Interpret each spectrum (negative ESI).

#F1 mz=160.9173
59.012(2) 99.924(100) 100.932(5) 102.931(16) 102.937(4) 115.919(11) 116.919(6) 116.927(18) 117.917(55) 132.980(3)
Reads as inorganic or metal-containing ion. The spectrum may be mixed. Elutes at 27.3 min. Collision energy 21.5.

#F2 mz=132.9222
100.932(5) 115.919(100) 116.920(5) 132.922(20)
Reads as inorganic or metal-containing ion. This scan alone may not settle the call. Elutes at 27.3 min. Collision energy 21.5.

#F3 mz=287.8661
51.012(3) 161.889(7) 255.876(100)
Reads as inorganic or metal-containing ion. This scan alone may not settle the call. Elutes at 27.3 min. Collision energy 21.5.

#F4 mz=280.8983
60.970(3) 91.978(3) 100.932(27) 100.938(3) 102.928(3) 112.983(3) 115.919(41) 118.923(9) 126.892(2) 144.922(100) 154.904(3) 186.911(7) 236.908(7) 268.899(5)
Reads as inorganic or metal-containing ion. Elutes at 27.3 min. Collision energy 21.5.

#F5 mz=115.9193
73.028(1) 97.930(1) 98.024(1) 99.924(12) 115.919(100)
Reads as inorganic or metal-containing ion. Elutes at 27.3 min. Collision energy 21.5.

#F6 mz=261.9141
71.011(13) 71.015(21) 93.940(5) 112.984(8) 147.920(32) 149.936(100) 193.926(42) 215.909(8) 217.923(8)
Reads as inorganic or metal-containing ion. Elutes at 27.3 min. Collision energy 21.5.

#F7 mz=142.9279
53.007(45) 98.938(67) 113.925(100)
Reads as inorganic or metal-containing ion. This scan alone may not settle the call. Elutes at 27.3 min. Collision energy 21.5.

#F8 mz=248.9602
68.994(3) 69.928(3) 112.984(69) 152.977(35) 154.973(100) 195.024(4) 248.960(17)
Reads as inorganic or metal-containing ion. Elutes at 27.3 min. Collision energy 21.5.

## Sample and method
Organism or sample type: Solanum lycopersicum
Instrument: Thermo Q Exactive Plus Orbitrap
Sample: strain: Moneymaker; treatment: hypoxia (48 h waterlogging); extract: isopropanol/chloroform/methanol lipid extraction; material: roots; method: C30 reversed phase, negative mode; chromatography: Reversed phase; Thermo Accucore C30 (150 x 2.1mm,2.6um)
Dataset: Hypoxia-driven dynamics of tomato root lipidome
